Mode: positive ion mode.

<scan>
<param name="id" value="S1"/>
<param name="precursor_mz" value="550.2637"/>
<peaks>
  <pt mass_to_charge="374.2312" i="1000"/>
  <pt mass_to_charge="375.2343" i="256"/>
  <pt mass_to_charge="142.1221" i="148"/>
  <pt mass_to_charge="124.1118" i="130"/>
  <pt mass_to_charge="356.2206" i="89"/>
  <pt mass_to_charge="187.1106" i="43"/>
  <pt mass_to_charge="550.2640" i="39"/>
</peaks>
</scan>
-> Best ion formula, uncertain: C28H40NO10+. Elutes at 185 s.

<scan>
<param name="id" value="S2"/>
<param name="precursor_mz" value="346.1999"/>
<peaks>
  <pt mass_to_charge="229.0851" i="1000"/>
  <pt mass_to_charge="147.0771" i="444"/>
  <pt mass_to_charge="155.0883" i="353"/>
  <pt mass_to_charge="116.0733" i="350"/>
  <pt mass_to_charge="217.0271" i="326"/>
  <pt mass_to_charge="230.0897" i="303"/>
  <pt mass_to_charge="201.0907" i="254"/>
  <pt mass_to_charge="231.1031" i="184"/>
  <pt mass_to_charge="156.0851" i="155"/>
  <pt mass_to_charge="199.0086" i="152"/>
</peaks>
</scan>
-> Best ion formula, uncertain: C20H28NO4+. Much of the strong signal is not assigned to this ion. Elutes at 192 s.

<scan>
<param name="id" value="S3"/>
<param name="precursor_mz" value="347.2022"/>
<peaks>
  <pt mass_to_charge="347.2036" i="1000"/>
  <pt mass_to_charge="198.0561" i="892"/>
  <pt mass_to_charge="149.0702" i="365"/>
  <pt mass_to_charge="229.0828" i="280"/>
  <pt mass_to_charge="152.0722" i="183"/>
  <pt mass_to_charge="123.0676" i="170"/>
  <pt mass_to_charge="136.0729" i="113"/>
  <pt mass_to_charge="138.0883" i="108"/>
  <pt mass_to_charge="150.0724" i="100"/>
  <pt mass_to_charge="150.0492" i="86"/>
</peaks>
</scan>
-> Best ion formula, uncertain: C20H28NO4+. The selected precursor is its M+1 isotope peak. Elutes at 194 s.

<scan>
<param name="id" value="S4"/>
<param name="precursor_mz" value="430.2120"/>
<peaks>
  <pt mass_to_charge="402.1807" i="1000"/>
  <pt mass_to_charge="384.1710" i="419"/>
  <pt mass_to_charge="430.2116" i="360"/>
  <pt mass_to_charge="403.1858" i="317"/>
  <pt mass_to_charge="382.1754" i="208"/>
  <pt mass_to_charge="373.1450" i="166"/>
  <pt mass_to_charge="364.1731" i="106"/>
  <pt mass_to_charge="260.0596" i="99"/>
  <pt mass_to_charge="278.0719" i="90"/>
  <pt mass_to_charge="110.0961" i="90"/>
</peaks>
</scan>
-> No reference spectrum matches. Formula: undetermined. Precursor loses C2H4 to 402.1807, C2H6O to 384.1710. Fragments with one fitting formula: 110.0961 C7H12N+. Elutes at 222 s.

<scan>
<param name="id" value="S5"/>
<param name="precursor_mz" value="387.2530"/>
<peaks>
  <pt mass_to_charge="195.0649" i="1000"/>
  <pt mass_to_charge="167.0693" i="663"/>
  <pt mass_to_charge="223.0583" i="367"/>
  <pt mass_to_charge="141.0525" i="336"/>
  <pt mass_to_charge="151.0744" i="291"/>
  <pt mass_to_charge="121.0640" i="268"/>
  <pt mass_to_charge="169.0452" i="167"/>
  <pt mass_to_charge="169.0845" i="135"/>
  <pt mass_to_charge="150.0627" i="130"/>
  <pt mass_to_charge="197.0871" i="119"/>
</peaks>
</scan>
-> Best ion formula, uncertain: C24H35O4+. Elutes at 311 s.

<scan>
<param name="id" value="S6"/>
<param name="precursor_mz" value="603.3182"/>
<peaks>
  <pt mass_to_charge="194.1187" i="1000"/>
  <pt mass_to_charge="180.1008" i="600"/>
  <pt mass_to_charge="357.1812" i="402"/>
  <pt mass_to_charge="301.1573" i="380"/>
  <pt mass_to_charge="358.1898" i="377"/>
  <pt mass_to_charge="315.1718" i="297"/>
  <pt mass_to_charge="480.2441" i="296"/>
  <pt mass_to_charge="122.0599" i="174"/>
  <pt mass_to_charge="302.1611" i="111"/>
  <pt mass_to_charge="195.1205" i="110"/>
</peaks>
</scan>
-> Likely formula C34H42N4O6 ([M+H]+, ion C34H43N4O6+). Class: Tetrapyrroles and derivatives. Elutes at 335 s.
Ranked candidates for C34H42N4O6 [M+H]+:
0.06 C=CC1=C(C)C(Cc2[nH]c(Cc3[nH]c(CC4NC(=O)C(C)=C4C=C)c(C)c3CCC(=O)O)c(CCC(=O)OC)c2C)NC1=O (in silico)
0.05 C=CC1=C(C)C(Cc2[nH]c(Cc3[nH]c(CC4NC(=O)C(C)=C4C=C)c(C)c3CCC(=O)OC)c(CCC(=O)O)c2C)NC1=O (in silico)
0.03 C=CC1=C(C)C(Cc2[nH]c(Cc3[nH]c(CC4NC(=O)C(C=C)=C4C)c(C)c3CCC(=O)OC)c(CCC(=O)O)c2C)NC1=O (in silico)
0.86 none of these

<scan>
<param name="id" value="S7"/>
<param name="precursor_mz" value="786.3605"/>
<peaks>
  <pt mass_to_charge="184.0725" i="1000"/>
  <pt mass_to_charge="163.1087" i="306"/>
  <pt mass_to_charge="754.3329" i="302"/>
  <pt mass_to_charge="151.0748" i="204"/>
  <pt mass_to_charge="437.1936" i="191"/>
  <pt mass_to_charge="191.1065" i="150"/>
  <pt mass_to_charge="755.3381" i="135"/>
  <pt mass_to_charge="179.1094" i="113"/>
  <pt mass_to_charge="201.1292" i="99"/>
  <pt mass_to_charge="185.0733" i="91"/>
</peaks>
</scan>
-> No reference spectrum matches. Formula: undetermined. Precursor loses CH4O to 754.3329. Elutes at 342 s.

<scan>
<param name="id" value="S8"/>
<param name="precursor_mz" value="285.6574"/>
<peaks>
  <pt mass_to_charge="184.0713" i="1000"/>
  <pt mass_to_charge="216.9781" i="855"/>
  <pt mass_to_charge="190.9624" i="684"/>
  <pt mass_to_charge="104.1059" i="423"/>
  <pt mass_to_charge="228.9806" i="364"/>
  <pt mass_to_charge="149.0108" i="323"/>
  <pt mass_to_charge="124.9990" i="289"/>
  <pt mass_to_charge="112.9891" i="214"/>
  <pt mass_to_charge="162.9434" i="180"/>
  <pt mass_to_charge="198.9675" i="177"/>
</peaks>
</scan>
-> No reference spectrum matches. Formula: undetermined. Elutes at 392 s.

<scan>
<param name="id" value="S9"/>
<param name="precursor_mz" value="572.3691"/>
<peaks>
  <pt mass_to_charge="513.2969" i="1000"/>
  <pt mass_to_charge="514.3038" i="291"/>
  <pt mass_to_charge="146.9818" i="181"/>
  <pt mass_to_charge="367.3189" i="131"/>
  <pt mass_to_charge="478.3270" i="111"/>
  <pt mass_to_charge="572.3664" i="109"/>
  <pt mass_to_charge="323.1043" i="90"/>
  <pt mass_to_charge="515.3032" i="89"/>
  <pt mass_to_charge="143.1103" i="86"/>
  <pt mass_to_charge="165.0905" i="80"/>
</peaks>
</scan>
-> Likely formula C28H56NO7P ([M+Na]+, ion C28H56NNaO7P+). A better scan would help confirm this. Elutes at 441 s.

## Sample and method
Sample origin: Homo sapiens
Mass spectrometer: maXis
Sample metadata: material: plasma
Data set: S aureus infection biomarkers
